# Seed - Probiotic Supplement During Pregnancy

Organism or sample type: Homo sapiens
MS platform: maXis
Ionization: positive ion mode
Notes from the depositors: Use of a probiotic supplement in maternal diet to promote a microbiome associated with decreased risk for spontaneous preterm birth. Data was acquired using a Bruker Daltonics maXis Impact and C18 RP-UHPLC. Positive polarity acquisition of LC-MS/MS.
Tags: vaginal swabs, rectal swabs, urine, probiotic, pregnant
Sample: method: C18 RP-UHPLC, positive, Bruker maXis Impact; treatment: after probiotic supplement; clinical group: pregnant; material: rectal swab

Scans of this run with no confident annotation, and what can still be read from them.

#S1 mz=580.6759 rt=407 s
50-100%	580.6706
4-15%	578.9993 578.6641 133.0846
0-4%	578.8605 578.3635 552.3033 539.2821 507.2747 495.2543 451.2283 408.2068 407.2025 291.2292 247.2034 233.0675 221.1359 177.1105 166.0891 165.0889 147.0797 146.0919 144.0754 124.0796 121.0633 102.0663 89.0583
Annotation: Fragments with one fitting formula: 144.0754 C5H10N3O2+, 89.0583 C4H9O2+.

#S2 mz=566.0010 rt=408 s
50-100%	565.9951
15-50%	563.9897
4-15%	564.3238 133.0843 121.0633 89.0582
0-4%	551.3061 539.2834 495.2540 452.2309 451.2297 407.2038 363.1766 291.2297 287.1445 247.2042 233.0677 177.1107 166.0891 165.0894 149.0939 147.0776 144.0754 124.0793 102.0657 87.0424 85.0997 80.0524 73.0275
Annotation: Fragments with one fitting formula: 144.0754 C5H10N3O2+, 89.0582 C4H9O2+.

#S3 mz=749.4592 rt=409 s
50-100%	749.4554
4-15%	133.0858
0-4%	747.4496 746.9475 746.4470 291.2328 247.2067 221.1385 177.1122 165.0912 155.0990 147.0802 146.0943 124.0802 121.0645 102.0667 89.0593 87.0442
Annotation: Formula candidates: C45H65O9+ (83% of fragment height). Fragments with one fitting formula: 89.0593 C4H9O2+, 87.0442 C4H7O2+.

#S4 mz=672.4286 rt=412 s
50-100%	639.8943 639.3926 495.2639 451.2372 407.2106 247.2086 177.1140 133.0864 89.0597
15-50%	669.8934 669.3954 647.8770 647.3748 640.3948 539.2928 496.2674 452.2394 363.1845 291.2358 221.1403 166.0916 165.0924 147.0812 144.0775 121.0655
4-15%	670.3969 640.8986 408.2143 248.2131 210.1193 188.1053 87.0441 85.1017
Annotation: Fragments with one fitting formula: 89.0597 C4H9O2+, 87.0441 C4H7O2+, 85.1017 C6H13+.

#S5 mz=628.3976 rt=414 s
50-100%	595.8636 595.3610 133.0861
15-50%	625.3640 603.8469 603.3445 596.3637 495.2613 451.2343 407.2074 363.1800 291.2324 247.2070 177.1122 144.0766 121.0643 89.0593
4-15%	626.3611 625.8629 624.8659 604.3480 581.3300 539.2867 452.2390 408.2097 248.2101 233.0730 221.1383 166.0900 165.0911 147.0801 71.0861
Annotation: Fragments with one fitting formula: 89.0593 C4H9O2+, 71.0861 C5H11+.

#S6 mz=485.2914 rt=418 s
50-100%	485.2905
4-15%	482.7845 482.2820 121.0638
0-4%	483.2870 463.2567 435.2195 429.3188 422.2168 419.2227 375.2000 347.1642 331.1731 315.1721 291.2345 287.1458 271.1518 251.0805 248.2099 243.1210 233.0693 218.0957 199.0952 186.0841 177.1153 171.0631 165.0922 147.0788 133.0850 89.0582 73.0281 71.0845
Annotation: Fragments with one fitting formula: 89.0582 C4H9O2+, 73.0281 C3H5O2+, 71.0845 C5H11+.

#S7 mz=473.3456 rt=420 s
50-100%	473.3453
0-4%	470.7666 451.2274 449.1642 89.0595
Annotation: Best ion formula, uncertain: C24H50NaO7+. A better scan would help confirm this.

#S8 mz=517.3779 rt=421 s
50-100%	517.3780
0-4%	515.3749 449.1749 133.0867 [C6H13O3+] 89.0598 [C4H9O2+]
Annotation: Best ion formula, uncertain: C26H54NaO8+. A better scan would help confirm this. Estimated probability 0.63.
Possible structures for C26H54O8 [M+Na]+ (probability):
  Dodecylheptaglycol, CCCCCCCCCCCCOCCOCCOCCOCCOCCOCCOCCO, p=34%
  not listed, p=66%

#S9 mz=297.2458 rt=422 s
50-100%	153.1275 [C10H17O+ (loss of C8H16O2)] 135.1178 [C10H15+ (loss of C8H18O3)]
15-50%	251.2382 [C17H31O+ (loss of CH2O2)] 183.1389 [C11H19O2+ (loss of C7H14O)] 169.1579 [C11H21O+ (loss of C7H12O2)] 121.1011 [C9H13+ (loss of C9H20O3)] 111.0811 [C7H11O+ (loss of C11H22O2)] 109.1013 [C8H13+ (loss of C10H20O3)] 107.0855 [C8H11+ (loss of C10H22O3)] 97.0654 [C6H9O+] 95.0853 [C7H11+] 93.0699 [C7H9+] 91.0549 [C7H7+] 83.0854 [C6H11+] 81.0700 [C6H9+] 79.0544 [C6H7+] 69.0697 [C5H9+]
4-15%	279.2354 [C18H31O2+ (loss of H2O)] 261.2212 [C18H29O+ (loss of 2 H2O)] 233.2285 [C17H29+ (loss of CH2O2 + H2O)] 181.1615 163.1122 [C11H15O+ (loss of C7H18O2)] 154.1321 149.1322 [C11H17+ (loss of C7H16O3)] 149.0958 [C10H13O+ (loss of C8H20O2)] 145.1033 [C11H13+ (loss of C7H20O3)] 135.0806 [C9H11O+ (loss of C9H22O2)] 133.1014 [C10H13+ (loss of C8H20O3)] 131.0861 [C10H11+ (loss of C8H22O3)] 123.1163 [C9H15+ (loss of C9H18O3)] 119.0853 [C9H11+ (loss of C9H22O3)] 109.0641 [C7H9O+ (loss of C11H24O2)] 97.1007 [C7H13+] 96.0894 83.0492 [C5H7O+] 67.0541 [C5H7+]
Annotation: Ion formula C18H33O3+; adduct and structure open. Estimated probability 1.00.

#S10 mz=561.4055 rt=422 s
50-100%	561.4053
0-4%	559.3533 558.8305 558.3344 133.0864 [C6H13O3+] 121.0662 [C8H9O+] 89.0601 [C4H9O2+]
Annotation: Tentatively Octaethylene glycol monododecyl ether, CCCCCCCCCCCCOCCOCCOCCOCCOCCOCCOCCOCCO or a related isomer (C28H58O9, [M+Na]+). A better scan would help confirm this. Estimated probability 0.62.
Possible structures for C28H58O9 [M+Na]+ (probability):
  Octaethylene glycol monododecyl ether, CCCCCCCCCCCCOCCOCCOCCOCCOCCOCCOCCOCCO, p=62%
  not listed, p=38%

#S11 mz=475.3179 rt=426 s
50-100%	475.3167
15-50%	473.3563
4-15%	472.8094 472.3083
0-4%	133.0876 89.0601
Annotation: Best ion formula, uncertain: C27H43N2O5+. The call may need more than this one scan.

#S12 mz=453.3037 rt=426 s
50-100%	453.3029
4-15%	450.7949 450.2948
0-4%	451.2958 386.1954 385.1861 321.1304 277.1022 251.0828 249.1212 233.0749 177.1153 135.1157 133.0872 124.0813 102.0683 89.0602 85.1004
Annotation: Fragments with one fitting formula: 89.0602 C4H9O2+, 85.1004 C6H13+.

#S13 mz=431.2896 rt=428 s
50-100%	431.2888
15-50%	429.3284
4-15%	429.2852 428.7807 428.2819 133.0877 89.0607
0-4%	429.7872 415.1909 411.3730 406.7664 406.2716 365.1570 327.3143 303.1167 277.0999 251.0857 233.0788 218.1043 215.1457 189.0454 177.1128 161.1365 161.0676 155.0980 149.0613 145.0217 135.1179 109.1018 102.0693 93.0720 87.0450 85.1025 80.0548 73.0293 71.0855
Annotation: Fragments with one fitting formula: 135.1179 C10H15+, 109.1018 C8H13+, 89.0607 C4H9O2+, 87.0450 C4H7O2+, 85.1025 C6H13+, 73.0293 C3H5O2+, 71.0855 C5H11+.

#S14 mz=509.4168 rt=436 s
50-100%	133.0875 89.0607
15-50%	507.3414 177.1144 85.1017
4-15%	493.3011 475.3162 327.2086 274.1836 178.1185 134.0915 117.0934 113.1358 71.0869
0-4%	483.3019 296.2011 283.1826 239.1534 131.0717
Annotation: Fragments with one fitting formula: 89.0607 C4H9O2+, 85.1017 C6H13+, 71.0869 C5H11+.

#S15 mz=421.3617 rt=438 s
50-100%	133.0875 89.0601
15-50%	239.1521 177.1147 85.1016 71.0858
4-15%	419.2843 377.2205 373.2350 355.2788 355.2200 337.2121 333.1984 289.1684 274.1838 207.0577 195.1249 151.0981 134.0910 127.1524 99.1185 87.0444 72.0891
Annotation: Fragments with one fitting formula: 89.0601 C4H9O2+, 87.0444 C4H7O2+, 85.1016 C6H13+, 71.0858 C5H11+.

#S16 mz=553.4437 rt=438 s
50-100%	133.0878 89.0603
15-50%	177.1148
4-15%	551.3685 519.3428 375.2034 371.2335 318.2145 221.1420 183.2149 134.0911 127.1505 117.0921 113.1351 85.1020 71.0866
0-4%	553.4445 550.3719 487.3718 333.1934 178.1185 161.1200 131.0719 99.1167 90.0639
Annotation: Fragments with one fitting formula: 89.0603 C4H9O2+, 85.1020 C6H13+, 71.0866 C5H11+.
